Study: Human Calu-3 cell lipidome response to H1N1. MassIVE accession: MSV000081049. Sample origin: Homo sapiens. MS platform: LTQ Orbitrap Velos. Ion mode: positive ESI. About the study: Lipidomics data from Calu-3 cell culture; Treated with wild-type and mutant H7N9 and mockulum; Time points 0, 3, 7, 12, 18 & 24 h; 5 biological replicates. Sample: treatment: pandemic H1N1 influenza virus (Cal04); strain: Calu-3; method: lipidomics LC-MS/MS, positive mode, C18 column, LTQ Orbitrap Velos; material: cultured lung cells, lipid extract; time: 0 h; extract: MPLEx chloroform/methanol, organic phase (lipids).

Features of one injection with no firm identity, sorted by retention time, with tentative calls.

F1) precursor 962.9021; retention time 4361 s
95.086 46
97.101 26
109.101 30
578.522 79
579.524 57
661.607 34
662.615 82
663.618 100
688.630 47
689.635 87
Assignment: Small ions: 109.101 C8H13+, 97.101 C7H13+, 95.086 C7H11+.

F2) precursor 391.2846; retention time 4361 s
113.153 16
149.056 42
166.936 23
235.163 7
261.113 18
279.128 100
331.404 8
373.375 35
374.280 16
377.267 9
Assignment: Composition C24H39O4+; not identified further. A better scan would help confirm this. Much of the strong signal is not assigned to this ion.

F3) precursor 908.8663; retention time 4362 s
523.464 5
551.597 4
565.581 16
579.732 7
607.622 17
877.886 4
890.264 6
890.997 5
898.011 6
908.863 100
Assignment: Ion formula probably C57H114NO6+.

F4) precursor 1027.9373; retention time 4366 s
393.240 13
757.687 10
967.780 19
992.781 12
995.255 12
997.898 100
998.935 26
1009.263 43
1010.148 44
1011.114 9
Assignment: Ion formula probably C65H123N2O6+. Another ion of the same compound would help confirm this.

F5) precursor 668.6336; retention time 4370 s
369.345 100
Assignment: Composition C45H82NO2+; not identified further. Much of the strong signal is not assigned to this ion.

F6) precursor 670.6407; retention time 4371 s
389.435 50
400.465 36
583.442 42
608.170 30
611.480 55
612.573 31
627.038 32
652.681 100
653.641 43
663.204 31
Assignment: Composition C45H82NO2+; not identified further. What was isolated is the M+2 isotope of that ion.

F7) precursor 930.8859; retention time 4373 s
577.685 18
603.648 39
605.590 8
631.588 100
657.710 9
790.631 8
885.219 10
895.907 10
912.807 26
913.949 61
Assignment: Ion formula probably C60H116NO5+. A better scan would help confirm this.

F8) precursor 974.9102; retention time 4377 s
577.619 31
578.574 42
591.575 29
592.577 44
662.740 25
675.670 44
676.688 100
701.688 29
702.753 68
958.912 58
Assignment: Ion formula probably C62H120NO6+.

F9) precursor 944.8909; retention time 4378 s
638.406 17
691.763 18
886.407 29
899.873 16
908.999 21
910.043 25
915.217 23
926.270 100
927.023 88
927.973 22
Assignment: Ion formula probably C61H116NO5+. What was isolated is the M+2 isotope of that ion.

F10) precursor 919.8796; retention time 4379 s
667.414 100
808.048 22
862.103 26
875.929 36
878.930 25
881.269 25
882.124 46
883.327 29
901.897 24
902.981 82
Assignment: Ion formula probably C58H115N2O5+. Another ion of the same compound would help confirm this.

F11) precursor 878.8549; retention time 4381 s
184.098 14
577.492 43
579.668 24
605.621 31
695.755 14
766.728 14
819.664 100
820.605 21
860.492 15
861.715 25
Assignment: Ion formula probably C56H112NO5+. A better scan would help confirm this.

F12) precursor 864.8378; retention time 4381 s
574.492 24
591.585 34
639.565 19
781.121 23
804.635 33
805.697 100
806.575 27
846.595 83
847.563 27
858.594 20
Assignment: Ion formula probably C55H110NO5+. A better scan would help confirm this.

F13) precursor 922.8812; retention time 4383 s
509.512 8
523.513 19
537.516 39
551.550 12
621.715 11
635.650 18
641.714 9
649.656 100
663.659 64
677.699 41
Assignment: Ion formula probably C58H116NO6+.

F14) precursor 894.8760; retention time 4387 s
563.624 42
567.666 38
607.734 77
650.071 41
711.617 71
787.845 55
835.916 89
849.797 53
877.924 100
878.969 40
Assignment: Ion formula probably C57H114NO5+. What was isolated is the M+2 isotope of that ion.

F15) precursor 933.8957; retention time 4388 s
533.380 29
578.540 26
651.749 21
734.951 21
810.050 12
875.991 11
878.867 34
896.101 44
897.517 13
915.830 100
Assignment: Ion formula probably C59H117N2O5+. Another ion of the same compound would help confirm this.

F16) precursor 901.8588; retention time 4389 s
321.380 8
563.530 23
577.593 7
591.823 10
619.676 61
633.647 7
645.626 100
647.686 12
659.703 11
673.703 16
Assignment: Ion formula probably C59H113O5+.

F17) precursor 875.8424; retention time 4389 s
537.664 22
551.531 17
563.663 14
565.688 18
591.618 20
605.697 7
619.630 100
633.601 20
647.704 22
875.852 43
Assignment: Composition C57H111O5+; not identified further. A better scan would help confirm this. Much of the strong signal is not assigned to this ion.

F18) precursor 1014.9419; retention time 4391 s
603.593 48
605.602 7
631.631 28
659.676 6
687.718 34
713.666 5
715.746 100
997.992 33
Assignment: Ion formula probably C65H124NO6+.

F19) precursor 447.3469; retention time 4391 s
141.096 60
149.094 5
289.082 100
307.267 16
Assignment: Ion formula probably C28H47O4+. Much of the strong signal is not assigned to this ion.

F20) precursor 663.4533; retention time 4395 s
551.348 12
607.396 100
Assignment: Composition C42H64O4P+; not identified further. A better scan would help confirm this.

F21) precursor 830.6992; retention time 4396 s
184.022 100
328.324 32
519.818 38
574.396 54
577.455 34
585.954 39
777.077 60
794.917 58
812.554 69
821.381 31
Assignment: Ion formula probably C48H97NO7P+. A better scan would help confirm this.

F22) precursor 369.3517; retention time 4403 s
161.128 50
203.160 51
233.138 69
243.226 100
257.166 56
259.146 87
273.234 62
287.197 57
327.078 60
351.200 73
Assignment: Composition C27H45+; not identified further. A better scan would help confirm this. Much of the strong signal is not assigned to this ion.

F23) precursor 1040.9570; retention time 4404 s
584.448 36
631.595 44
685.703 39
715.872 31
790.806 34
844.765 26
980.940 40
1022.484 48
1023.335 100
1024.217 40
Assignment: Ion formula probably C67H126NO6+.

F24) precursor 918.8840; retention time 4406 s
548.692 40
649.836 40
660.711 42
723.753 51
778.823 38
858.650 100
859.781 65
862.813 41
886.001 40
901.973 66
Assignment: Ion formula probably C59H116NO5+. A better scan would help confirm this.

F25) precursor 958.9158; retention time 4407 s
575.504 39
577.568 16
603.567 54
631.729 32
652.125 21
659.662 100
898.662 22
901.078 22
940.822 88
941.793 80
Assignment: Ion formula probably C62H120NO5+.

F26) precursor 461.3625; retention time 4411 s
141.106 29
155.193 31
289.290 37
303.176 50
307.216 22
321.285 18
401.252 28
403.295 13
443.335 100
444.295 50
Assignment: Ion formula probably C29H49O4+. Much of the strong signal is not assigned to this ion.

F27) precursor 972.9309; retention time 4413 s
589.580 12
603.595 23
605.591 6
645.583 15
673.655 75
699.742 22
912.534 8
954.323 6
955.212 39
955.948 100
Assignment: Ion formula probably C63H122NO5+. A better scan would help confirm this.

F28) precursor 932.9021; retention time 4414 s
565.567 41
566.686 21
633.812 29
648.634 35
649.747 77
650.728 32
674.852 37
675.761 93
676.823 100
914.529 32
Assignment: Ion formula probably C60H118NO5+.

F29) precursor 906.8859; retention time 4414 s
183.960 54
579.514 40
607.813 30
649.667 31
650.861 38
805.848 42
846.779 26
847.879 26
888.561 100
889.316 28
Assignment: Ion formula probably C58H116NO5+. A better scan would help confirm this.

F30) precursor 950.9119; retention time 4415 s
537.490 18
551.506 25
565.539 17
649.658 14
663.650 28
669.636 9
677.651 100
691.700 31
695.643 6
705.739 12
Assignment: Composition C60H120NO6+; not identified further.

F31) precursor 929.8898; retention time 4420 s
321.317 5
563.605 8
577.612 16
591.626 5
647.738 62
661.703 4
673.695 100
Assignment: Ion formula probably C61H117O5+. A better scan would help confirm this.

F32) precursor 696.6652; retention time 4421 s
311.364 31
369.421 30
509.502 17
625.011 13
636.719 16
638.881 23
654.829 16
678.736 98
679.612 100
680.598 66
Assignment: Ion formula probably C47H86NO2+. A better scan would help confirm this.

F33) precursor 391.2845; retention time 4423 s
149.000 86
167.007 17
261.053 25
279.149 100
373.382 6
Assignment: Ion formula probably C24H39O4+. A better scan would help confirm this. Much of the strong signal is not assigned to this ion.

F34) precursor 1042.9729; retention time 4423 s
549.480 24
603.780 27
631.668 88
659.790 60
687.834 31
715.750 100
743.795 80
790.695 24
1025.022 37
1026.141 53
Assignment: Ion formula probably C67H128NO6+.
